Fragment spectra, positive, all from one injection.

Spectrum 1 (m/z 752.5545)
strong (>30%): 184.0724 146.9833 [C4H4O4P+]
medium (5-30%): 361.2730 [C23H37O3+] 107.0899 164.0080 697.4713 392.2979 [C27H38NO+] 573.4879 [C37H65O4+ (loss of C6H14NO3P)] 551.5040 [C35H67O4+] 206.0563
Call: Best ion formula, uncertain: C43H79NO7P+. tR 546 s.

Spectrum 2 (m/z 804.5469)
strong (>30%): 184.0746 621.4877 804.5475 [precursor]
medium (5-30%): 745.4765 [C43H70O8P+ (loss of C3H9N)] 146.9834 [C4H4O4P+] 746.4841 [C43H71O8P+•] 270.9750 226.9540 622.4755 619.4716
Call: Probably PC 38:7, C46H78NO8P, as [M+H]+. Estimated probability 0.84. tR 647 s.

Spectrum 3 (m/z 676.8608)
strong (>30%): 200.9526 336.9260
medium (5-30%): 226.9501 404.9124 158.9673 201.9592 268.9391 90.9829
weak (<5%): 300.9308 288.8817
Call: Reads as inorganic or metal-containing ion. Estimated probability 0.80. tR 799 s.

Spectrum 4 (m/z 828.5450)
strong (>30%): 184.0764 146.9830 645.4836
medium (5-30%): 828.5549 [precursor] 649.5190 770.4796 [C44H69NO8P+ (loss of C4H10)] 771.4941 [C45H72O8P+ (loss of C3H7N)] 185.0787 769.4821 [C45H70O8P+ (loss of C3H9N)] 646.4968
Call: Best ion formula, uncertain: C48H79NO8P+. Estimated probability 0.76. tR 588 s.

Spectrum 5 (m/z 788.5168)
strong (>30%): 184.0746
medium (5-30%): 164.0119 788.5150 [precursor] 647.4938 649.5195 786.5003 651.5132 623.4910
weak (<5%): 120.9699 [C2H2O4P+] 645.4824
Call: Best ion formula, uncertain: C43H76NNaO8P+. Another ion of the same compound would help confirm this. Estimated probability 0.90. tR 790 s.

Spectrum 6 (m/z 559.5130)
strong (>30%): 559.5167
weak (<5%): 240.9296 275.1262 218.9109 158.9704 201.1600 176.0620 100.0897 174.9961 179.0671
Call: Best ion formula, uncertain: C34H68N2NaO2+. Another ion of the same compound would help confirm this. tR 605 s.

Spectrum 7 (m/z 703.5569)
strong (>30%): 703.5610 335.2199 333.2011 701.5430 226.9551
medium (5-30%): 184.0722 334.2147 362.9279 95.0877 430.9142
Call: Best ion formula, uncertain: C45H76NaO4+. This scan alone may not settle the call. tR 648 s.

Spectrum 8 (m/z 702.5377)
strong (>30%): 184.0746 339.2881 [C21H39O3+]
medium (5-30%): 279.2680 [C19H35O+] 364.2575 340.2950 226.9539 123.0505 313.2647 311.2614 185.0816 [C9H13O4+]
Call: Best ion formula, uncertain: C39H77NO7P+. Estimated probability 0.76. tR 566 s.

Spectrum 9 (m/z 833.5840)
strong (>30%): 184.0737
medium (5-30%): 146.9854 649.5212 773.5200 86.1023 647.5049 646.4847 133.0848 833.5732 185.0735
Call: Probably PC 40:7, C48H82NO8P, as [M+H]+. What was isolated is the M+1 isotope of that ion. Estimated probability 0.80. tR 587 s.

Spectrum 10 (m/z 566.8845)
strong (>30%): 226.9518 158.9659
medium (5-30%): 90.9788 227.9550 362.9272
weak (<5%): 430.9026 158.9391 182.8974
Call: Reads as inorganic or metal-containing ion. Estimated probability 0.80. tR 799 s.

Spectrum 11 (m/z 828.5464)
strong (>30%): 184.0749
medium (5-30%): 828.5541 [precursor] 645.4846 769.4846 [C43H71NaO8P+ (loss of C3H9N)] 146.9825 [C2H5NaO4P+] 646.4872 770.4742 [C42H70NNaO8P+ (loss of C4H10)]
weak (<5%): 185.0758 771.4874
Call: Best ion formula, uncertain: C46H80NNaO8P+. Estimated probability 0.89. tR 554 s.

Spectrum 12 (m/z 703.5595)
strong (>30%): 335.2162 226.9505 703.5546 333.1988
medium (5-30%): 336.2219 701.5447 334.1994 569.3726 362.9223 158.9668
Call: Best ion formula, uncertain: C45H76NaO4+. This scan alone may not settle the call. tR 680 s.

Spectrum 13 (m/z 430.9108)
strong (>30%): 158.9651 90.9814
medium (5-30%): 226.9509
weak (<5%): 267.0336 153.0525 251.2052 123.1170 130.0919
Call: Reads as inorganic or metal-containing ion. Estimated probability 0.80. tR 797 s.

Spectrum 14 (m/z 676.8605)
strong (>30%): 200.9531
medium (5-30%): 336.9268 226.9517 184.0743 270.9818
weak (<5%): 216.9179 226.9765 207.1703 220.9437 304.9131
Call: Reads as inorganic or metal-containing ion. Estimated probability 0.80. tR 800 s.

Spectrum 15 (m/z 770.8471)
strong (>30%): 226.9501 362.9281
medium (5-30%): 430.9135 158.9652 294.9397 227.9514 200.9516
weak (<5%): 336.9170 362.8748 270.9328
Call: Probably not a sample metabolite as such: salt cluster ion, C11H7O18F6Na10+. This scan alone may not settle the call. Estimated probability 0.88. tR 799 s.

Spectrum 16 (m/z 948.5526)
strong (>30%): 326.0592 290.0383
medium (5-30%): 948.5565 [precursor] 649.5144 184.0690 327.0726 [C14H15O9+] 308.0592 879.4804 749.4924 484.2678
Call: Ion C49H84NNaO13P+, likely [M+Na]+ of C49H84NO13P; structure open. Another ion of the same compound would help confirm this. Estimated probability 0.84. tR 792 s.

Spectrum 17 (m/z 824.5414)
strong (>30%): 184.0736
medium (5-30%): 645.4800 769.4736 146.9837 [C4H4O4P+] 756.5532 185.0760 770.4822 757.5454 621.4978 824.5406 [precursor]
Call: Best ion formula, uncertain: C45H79NO10P+. This scan alone may not settle the call. Estimated probability 0.81. tR 551 s.

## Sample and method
Organism: Mus musculus
Acquired on: maXis 4G
Study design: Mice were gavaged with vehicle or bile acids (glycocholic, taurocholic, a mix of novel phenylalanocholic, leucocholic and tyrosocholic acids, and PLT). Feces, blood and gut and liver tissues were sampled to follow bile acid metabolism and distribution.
Preparation in this study: Samples extracted with methanol-water (7:3) with sulfadimethoxine internal standard; reverse phase C18 LC-MS on a maXis qTOF, positive electrospray.
Material: liver
Treatment: PLT bile acid gavage
Extract: methanol-water (7:3)
Dataset: Bile acids gavage experiment
